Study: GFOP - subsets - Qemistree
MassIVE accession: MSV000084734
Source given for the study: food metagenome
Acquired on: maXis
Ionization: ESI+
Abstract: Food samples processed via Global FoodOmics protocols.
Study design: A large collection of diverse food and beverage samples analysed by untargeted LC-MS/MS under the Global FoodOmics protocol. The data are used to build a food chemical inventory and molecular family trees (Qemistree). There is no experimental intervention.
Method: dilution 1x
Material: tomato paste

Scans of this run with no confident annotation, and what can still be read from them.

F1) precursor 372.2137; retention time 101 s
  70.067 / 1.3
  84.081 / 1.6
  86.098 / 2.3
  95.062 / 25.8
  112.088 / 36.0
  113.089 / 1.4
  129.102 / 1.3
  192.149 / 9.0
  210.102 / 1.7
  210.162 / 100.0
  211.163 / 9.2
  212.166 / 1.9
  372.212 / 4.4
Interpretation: Likely formula C17H29N3O6 ([M+H]+, ion C17H30N3O6+).
Peaks:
  372.212 = C17H30N3O6+ (precursor)
  210.162 = C11H20N3O+
  112.088 = C5H10N3+
  95.062 = C5H7N2+
Possible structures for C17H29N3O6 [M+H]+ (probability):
  13% CCCCCC(=O)NCCc1cncn1C1OC(CO)C(O)C(O)C1O (in silico)
  87% none of these

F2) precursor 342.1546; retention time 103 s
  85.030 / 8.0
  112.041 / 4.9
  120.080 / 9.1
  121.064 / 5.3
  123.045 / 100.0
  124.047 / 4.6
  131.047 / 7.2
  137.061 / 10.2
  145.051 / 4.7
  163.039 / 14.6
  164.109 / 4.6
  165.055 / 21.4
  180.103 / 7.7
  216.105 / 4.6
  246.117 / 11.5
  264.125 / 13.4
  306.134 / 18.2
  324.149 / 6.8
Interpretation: Ion formula probably C16H24NO7+.
Peaks:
  306.134 = C16H20NO5+ (2 H2O lost)
  264.125 = C14H18NO4+ (C2H6O3 lost)
  180.103 = C10H14NO2+
  165.055 = C9H9O3+
  163.039 = C9H7O3+
  145.051 = C6H9O4+
  137.061 = C8H9O2+
  123.045 = C7H7O2+
  112.041 = C5H6NO2+
  85.030 = C4H5O2+

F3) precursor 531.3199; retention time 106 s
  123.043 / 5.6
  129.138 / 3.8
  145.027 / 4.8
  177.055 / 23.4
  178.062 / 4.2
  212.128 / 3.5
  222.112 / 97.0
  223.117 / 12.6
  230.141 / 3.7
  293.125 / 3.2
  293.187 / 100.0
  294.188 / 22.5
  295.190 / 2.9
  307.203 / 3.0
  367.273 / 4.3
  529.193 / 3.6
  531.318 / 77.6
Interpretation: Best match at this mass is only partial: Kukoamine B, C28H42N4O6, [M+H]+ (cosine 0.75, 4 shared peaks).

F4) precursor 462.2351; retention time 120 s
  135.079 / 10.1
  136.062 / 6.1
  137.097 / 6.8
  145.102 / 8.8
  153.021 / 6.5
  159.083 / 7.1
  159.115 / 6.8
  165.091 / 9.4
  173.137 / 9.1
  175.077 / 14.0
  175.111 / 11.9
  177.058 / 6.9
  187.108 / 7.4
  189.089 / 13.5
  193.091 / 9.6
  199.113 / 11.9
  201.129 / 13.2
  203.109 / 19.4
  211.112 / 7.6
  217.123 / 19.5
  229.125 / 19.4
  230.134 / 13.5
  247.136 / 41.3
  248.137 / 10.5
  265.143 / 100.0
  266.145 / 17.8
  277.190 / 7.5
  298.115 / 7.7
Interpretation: Composition C21H36NO10+; not identified further.

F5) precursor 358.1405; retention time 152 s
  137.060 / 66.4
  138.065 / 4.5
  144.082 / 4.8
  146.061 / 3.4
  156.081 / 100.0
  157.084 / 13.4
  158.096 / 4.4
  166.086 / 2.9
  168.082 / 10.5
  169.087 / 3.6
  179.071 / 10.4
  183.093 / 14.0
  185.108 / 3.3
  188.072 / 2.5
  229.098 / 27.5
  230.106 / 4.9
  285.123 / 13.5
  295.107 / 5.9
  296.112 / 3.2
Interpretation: Ion formula probably C18H20N3O5+.
Peaks:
  229.098 = C13H13N2O2+
  183.093 = C12H11N2+
  179.071 = C10H11O3+
  168.082 = C12H10N+
  156.081 = C11H10N+
  144.082 = C10H10N+
  137.060 = C8H9O2+

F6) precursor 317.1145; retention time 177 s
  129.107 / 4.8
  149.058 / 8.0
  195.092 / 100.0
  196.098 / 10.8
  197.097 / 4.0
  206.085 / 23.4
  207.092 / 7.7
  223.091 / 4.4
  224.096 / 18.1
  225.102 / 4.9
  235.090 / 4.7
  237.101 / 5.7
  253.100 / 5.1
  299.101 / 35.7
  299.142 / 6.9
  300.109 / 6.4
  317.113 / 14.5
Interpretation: Likely formula C16H16N2O5 ([M+H]+, ion C16H17N2O5+).
Peaks:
  317.113 = C16H17N2O5+ (precursor)
  253.100 = C15H13N2O2+ (CH2O2 + H2O lost)
  224.096 = C14H12N2O+•
  207.092 = C14H11N2+
  206.085 = C14H10N2+•
  195.092 = C13H11N2+
Possible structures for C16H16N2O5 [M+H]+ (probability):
  15% O=C(O)C(O)C(O)CC(O)c1nccc2c1[nH]c1ccccc12 (in silico)
  85% none of these

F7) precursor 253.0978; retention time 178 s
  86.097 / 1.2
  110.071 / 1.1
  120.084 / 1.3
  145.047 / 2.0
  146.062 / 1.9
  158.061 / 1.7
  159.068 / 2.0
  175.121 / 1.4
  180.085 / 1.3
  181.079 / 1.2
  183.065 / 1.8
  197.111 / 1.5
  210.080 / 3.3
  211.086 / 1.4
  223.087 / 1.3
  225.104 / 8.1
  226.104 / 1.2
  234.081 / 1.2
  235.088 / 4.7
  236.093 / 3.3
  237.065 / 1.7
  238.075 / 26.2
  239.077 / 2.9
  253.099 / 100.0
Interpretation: Mass differences fit H2O to 235.088, CO to 225.104. Candidate ion formulas, none certain: C15H13N2O2+ (51% of fragment height). The first would be C15H12N2O2 as [M+H]+. Assuming C15H13N2O2+: fragment formulas: 235.088 C15H11N2O+, 225.104 C14H13N2O+, 158.061 C10H8NO+, 146.062 C9H8NO+. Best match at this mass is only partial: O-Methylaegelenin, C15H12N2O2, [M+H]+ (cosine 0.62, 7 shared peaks).

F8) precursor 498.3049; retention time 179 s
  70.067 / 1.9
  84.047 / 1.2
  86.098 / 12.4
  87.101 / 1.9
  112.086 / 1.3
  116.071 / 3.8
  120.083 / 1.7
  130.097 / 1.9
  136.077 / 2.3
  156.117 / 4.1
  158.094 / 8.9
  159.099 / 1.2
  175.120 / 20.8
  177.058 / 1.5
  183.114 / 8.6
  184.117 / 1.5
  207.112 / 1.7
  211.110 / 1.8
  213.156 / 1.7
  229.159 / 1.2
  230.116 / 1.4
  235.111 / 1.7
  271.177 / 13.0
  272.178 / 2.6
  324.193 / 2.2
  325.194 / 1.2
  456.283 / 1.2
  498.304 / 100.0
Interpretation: Fragments with one fitting formula: 136.077 C8H10NO+, 116.071 C5H10NO2+.

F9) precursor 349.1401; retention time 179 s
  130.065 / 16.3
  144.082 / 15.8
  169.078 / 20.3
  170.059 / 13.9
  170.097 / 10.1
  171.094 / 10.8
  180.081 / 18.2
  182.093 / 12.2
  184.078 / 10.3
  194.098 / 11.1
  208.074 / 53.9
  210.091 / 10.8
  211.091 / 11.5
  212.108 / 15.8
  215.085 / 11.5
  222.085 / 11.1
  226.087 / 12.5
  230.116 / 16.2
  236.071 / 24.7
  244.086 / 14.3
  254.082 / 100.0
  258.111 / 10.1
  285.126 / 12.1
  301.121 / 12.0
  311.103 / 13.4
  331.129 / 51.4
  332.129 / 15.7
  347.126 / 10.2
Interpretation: Likely formula C17H20N2O6 ([M+H]+, ion C17H21N2O6+).
Peaks:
  301.121 = C16H17N2O4+ (CH4O2 lost)
  285.126 = C16H17N2O3+ (CH2O2 + H2O lost)
  258.111 = C12H18O6+•
  254.082 = C15H12NO3+ (C2H9NO3 lost)
  244.086 = C13H12N2O3+•
  236.071 = C12H12O5+•
  226.087 = C14H12NO2+
  212.108 = C14H14NO+
  208.074 = C11H12O4+•
  194.098 = C14H12N+
  184.078 = C12H10NO+
  170.097 = C12H12N+
  170.059 = C8H10O4+•
  144.082 = C10H10N+
  130.065 = C9H8N+

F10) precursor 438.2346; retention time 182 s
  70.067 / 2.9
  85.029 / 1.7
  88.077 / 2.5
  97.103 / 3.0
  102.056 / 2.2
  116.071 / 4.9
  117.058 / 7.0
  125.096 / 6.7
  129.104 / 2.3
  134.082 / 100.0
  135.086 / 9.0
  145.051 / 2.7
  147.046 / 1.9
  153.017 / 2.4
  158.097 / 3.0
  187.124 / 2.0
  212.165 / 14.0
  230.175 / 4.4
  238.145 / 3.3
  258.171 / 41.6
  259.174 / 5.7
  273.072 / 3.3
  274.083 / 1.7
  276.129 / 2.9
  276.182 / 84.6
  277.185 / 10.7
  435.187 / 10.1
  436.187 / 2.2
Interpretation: Ion formula probably C19H36NO10+.
Peaks:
  276.182 = C13H26NO5+
  258.171 = C13H24NO4+
  212.165 = C12H22NO2+
  134.082 = C5H12NO3+
  125.096 = C8H13O+
  116.071 = C5H10NO2+

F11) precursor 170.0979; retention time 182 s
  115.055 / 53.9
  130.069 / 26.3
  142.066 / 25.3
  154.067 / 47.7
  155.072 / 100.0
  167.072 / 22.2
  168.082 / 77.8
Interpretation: Composition C12H12N+; not identified further.

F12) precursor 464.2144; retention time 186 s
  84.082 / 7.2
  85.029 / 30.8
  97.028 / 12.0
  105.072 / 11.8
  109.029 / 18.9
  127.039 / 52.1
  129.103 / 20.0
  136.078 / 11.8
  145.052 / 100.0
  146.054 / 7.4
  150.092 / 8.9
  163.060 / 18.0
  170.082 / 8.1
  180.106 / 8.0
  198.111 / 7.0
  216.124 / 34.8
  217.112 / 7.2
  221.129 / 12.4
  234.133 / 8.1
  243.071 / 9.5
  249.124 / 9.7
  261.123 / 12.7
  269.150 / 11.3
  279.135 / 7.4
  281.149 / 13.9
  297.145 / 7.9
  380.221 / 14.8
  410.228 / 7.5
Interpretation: Composition C20H34NO11+; not identified further.

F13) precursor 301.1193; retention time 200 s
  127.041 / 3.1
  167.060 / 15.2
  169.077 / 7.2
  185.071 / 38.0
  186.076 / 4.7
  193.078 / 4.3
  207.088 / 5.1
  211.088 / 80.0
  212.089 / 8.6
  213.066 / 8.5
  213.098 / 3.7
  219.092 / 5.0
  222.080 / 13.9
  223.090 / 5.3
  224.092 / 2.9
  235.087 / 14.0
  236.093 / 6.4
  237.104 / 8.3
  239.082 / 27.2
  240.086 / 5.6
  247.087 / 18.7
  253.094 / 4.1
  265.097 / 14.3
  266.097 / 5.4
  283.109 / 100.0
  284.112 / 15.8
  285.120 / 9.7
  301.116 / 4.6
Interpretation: [M+H]+ of C16H16N2O4; best candidate, uncertain: 3,4,5-trihydroxy-1-(9H-pyrido[3,4-b]indol-1-yl)pentan-1-one, O=C(CC(O)C(O)CO)c1nccc2c1[nH]c1ccccc12.
Peaks:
  283.109 = C16H15N2O3+ (H2O lost)
  247.087 = C16H11N2O+ (3 H2O lost)
  239.082 = C14H11N2O2+ (C2H6O2 lost)
  237.104 = C15H13N2O+ (CH2O2 + H2O lost)
  235.087 = C12H13NO4+•
  222.080 = C14H10N2O+•
  219.092 = C15H11N2+ (CH6O4 lost)
  213.066 = C12H9N2O2+ (C4H8O2 lost)
  211.088 = C13H11N2O+ (C3H6O3 lost)
  193.078 = C13H9N2+
  185.071 = C11H9N2O+
  169.077 = C11H9N2+
Possible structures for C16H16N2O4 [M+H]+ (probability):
  53% 3,4,5-trihydroxy-1-(9H-pyrido[3,4-b]indol-1-yl)pentan-1-one, O=C(CC(O)C(O)CO)c1nccc2c1[nH]c1ccccc12
  47% none of these

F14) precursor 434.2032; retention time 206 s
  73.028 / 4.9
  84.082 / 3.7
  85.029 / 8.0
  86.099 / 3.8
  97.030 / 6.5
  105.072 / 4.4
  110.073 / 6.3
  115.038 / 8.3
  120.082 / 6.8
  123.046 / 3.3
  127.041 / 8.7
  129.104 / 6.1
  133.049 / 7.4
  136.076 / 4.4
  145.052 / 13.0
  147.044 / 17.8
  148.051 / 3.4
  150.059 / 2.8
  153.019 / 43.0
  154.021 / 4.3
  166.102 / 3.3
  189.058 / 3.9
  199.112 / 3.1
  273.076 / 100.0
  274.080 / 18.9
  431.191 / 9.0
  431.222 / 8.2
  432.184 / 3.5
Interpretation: Fragments with one fitting formula: 129.104 C6H13N2O+, 120.082 C8H10N+, 97.030 C5H5O2+, 85.029 C4H5O2+.

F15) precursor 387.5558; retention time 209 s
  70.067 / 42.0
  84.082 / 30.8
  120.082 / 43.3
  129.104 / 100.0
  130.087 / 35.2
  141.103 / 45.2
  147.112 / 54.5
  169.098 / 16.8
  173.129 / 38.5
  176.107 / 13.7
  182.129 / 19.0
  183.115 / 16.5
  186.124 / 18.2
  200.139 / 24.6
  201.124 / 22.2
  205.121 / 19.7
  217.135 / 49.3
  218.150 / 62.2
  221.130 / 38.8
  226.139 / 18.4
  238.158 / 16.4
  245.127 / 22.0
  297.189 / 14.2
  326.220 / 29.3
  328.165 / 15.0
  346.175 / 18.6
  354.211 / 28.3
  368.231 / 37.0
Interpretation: Fragments with one fitting formula: 129.104 C6H13N2O+, 120.082 C8H10N+, 84.082 C5H10N+. Commonly read as 120.082 (phenylalanine immonium), 84.082 (lysine or pipecolate immonium), though other structures fit.

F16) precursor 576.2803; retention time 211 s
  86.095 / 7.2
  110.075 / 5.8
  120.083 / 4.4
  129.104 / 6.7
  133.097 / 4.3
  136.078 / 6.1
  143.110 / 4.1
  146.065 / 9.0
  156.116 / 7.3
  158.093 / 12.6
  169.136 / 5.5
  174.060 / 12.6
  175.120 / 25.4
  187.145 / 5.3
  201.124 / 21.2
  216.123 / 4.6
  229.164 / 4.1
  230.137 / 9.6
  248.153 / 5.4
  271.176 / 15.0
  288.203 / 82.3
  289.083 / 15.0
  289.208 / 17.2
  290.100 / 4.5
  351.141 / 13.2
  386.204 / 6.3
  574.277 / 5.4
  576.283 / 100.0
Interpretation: Fragments with one fitting formula: 158.093 C6H12N3O2+, 129.104 C6H13N2O+.

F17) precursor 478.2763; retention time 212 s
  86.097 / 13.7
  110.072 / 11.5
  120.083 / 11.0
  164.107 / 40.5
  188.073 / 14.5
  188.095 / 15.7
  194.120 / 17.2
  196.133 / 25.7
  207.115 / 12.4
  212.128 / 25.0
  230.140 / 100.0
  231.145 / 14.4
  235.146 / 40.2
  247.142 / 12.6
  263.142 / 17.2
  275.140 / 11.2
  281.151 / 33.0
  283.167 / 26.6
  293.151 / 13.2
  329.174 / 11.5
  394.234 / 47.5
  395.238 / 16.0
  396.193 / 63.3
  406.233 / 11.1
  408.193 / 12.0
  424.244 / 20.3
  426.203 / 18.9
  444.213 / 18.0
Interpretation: Fragments with one fitting formula: 110.072 C5H8N3+, 86.097 C5H12N+.

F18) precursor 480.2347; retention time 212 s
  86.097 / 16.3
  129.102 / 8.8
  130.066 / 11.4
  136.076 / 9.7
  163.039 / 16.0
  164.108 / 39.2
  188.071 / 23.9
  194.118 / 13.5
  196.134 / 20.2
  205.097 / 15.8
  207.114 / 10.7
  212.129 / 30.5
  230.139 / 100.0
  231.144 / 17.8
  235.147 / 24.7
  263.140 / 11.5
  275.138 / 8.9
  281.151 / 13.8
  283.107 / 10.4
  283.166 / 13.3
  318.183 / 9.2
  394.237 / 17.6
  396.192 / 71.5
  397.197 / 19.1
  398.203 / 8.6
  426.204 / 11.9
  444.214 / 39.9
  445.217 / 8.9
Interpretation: Likely formula C23H33N3O8 ([M+H]+, ion C23H34N3O8+). Likely class: Carboxylic acids and derivatives.
Peaks:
  444.214 = C23H30N3O6+ (2 H2O lost)
  426.204 = C23H28N3O5+ (3 H2O lost)
  396.192 = C19H28N2O7+•
  394.237 = C20H32N3O5+ (C3H2O3 lost)
  318.183 = C17H24N3O3+
  283.166 = C14H23N2O4+
  283.107 = C13H17NO6+•
  281.151 = C14H21N2O4+
  263.140 = C14H19N2O3+
  235.147 = C13H19N2O2+
  230.139 = C11H20NO4+
  212.129 = C11H18NO3+
  207.114 = C11H15N2O2+
  196.134 = C11H18NO2+
  188.071 = C11H10NO2+
  164.108 = C10H14NO+
  163.039 = C9H7O3+
  136.076 = C8H10NO+
  130.066 = C9H8N+
  129.102 = C6H13N2O+
  86.097 = C5H12N+
Possible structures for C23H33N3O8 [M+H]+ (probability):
  15% CC(C)CC(NCC(=O)C(O)C(O)C(O)CO)C(=O)NC(Cc1c[nH]c2ccccc12)C(=O)O (in silico)
  4% CCC(C)C(NCC(=O)C(O)C(O)C(O)CO)C(=O)NC(Cc1c[nH]c2ccccc12)C(=O)O (in silico)
  81% none of these

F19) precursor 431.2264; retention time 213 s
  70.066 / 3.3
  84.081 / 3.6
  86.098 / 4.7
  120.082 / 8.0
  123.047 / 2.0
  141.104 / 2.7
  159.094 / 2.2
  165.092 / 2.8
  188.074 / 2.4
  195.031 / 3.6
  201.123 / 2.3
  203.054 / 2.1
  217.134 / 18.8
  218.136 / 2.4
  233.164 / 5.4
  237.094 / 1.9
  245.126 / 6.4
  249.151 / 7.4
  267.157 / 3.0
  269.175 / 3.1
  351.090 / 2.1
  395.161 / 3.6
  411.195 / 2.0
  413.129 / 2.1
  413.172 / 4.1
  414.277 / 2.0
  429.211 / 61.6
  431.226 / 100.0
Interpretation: Fragments with one fitting formula: 120.082 C8H10N+, 84.081 C5H10N+, 70.066 C4H8N+.
